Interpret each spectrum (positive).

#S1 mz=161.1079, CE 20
**++++, > 50 %** 161.1076 [C10H13N2+ (precursor)]
**+++, 20–50 %** 144.0808 [C10H10N+ (NH3 lost)]
**++, 5–20 %** 116.0710
**+, ≤ 5 %** 139.0928 56.9960
What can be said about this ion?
Best ion formula, uncertain: C10H13N2+. This scan alone may not settle the call.
Structure candidates for C10H12N2 [M+H]+, most likely first: Tryptamine, NCCc1c[nH]c2ccccc12: 37%; none of these: 63%

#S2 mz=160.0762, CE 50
**++++, > 50 %** 160.0761 [C10H10NO+ (precursor)]
**+++, 20–50 %** 132.0810 [C9H10N+ (CO lost)]
**++, 5–20 %** 133.0844 118.0652 [C8H8N+ (C2H2O lost)] 130.0656 [C9H8N+ (CH2O lost)] 114.1280 115.0546 [C9H7+ (CH3NO lost)]
**+, ≤ 5 %** 143.0684 69.0702 72.0810 132.0561 117.0580 [C8H7N+•] 86.0966 131.0686 153.8063 58.0829
What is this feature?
Tentatively Indole-3-acetaldehyde, O=CCc1c[nH]c2ccccc12 (C10H9NO, [M+H]+).
Structure candidates for C10H9NO [M+H]+, most likely first: Indole-3-acetaldehyde, O=CCc1c[nH]c2ccccc12: 55%; none of these: 45%

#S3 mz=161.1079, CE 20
**++++, > 50 %** 161.1077 [C10H13N2+ (precursor)]
**+++, 20–50 %** 144.0811 [C10H10N+ (NH3 lost)]
**++, 5–20 %** 120.0810 [C8H10N+ (C2H3N lost)] 116.0710 111.8873 116.8541 78.0589 153.0954 133.0766 [C8H9N2+ (C2H4 lost)] 82.0781
**+, ≤ 5 %** 96.8992
What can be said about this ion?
Likely formula C10H12N2 ([M+H]+, ion C10H13N2+). This scan alone may not settle the call.
Structure candidates for C10H12N2 [M+H]+, most likely first: Tryptamine, NCCc1c[nH]c2ccccc12: 12%; Anatabine, C1=CCC(c2cccnc2)NC1: 5%; none of these: 83%

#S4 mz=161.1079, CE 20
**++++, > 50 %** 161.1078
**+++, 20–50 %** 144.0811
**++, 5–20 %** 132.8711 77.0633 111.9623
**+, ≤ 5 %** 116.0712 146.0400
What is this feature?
Best ion formula, uncertain: C10H13N2+. This scan alone may not settle the call.

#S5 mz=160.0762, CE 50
**++++, > 50 %** 160.0762 [C10H10NO+ (precursor)]
**+++, 20–50 %** 132.0812 [C9H10N+ (CO lost)]
**++, 5–20 %** 118.0654 [C8H8N+ (C2H2O lost)] 130.0655 [C9H8N+ (CH2O lost)] 133.0845 114.1280
**+, ≤ 5 %** 115.0546 [C9H7+ (CH3NO lost)] 142.0652 [C10H8N+ (H2O lost)] 117.0576 [C8H7N+•] 131.0684 69.0699 87.0998 81.9238
Annotation?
Tentatively Indole-3-acetaldehyde, O=CCc1c[nH]c2ccccc12 (C10H9NO, [M+H]+).
Structure candidates for C10H9NO [M+H]+, most likely first: Indole-3-acetaldehyde, O=CCc1c[nH]c2ccccc12: 56%; none of these: 44%

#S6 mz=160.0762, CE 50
**++++, > 50 %** 160.0760 [C10H10NO+ (precursor)]
**+++, 20–50 %** 132.0810 [C9H10N+ (CO lost)]
**++, 5–20 %** 133.0843 118.0654 [C8H8N+ (C2H2O lost)] 130.0655 [C9H8N+ (CH2O lost)] 73.0843 72.0810 117.0575 [C8H7N+•]
**+, ≤ 5 %** 143.0684 115.0548 [C9H7+ (CH3NO lost)] 44.0496 [C2H6N+ (C8H4O lost)] 131.0738 [C9H9N+•] 142.0655 [C10H8N+ (H2O lost)] 131.0684 114.1282 100.1124 69.0701 99.1252 157.1382 68.0651 69.9548 86.1113
Identity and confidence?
Tentatively Indole-3-acetaldehyde, O=CCc1c[nH]c2ccccc12 (C10H9NO, [M+H]+).
Structure candidates for C10H9NO [M+H]+, most likely first: Indole-3-acetaldehyde, O=CCc1c[nH]c2ccccc12: 54%; none of these: 46%

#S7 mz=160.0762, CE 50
**++++, > 50 %** 160.0762 [C10H10NO+ (precursor)]
**+++, 20–50 %** 132.0811 [C9H10N+ (CO lost)]
**++, 5–20 %** 130.0656 [C9H8N+ (CH2O lost)] 133.0844 118.0655 [C8H8N+ (C2H2O lost)] 117.0579 [C8H7N+•] 115.0545 [C9H7+ (CH3NO lost)]
**+, ≤ 5 %** 131.0686 69.0702 143.0687 114.1281 142.0654 [C10H8N+ (H2O lost)] 86.0968 91.0546 [C7H7+ (C3H3NO lost)] 72.0810 153.8681 123.9480 47.9605
Identity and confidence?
Tentatively Indole-3-acetaldehyde, O=CCc1c[nH]c2ccccc12 (C10H9NO, [M+H]+).
Structure candidates for C10H9NO [M+H]+, most likely first: Indole-3-acetaldehyde, O=CCc1c[nH]c2ccccc12: 55%; none of these: 45%

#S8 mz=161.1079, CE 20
**++++, > 50 %** 161.1077 [C10H13N2+ (precursor)]
**++, 5–20 %** 144.0811 [C10H10N+ (NH3 lost)] 44.0496 [C2H6N+ (C8H7N lost)]
What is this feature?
Tentatively Tryptamine, NCCc1c[nH]c2ccccc12 (C10H12N2, [M+H]+). This scan alone may not settle the call.
Structure candidates for C10H12N2 [M+H]+, most likely first: Tryptamine, NCCc1c[nH]c2ccccc12: 53%; none of these: 47%

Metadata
Sample origin: Bacteroides uniformis
Mass spectrometer: Thermo Orbitrap Exploris 480
Preparation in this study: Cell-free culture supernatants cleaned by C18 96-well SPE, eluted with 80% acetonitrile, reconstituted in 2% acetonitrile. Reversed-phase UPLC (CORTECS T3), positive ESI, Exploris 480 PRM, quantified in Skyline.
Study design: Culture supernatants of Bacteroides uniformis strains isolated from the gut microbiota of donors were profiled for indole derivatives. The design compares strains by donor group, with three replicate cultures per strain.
Medium: tryptic soy broth
Material: culture supernatant
Strain: strain C8
Sample: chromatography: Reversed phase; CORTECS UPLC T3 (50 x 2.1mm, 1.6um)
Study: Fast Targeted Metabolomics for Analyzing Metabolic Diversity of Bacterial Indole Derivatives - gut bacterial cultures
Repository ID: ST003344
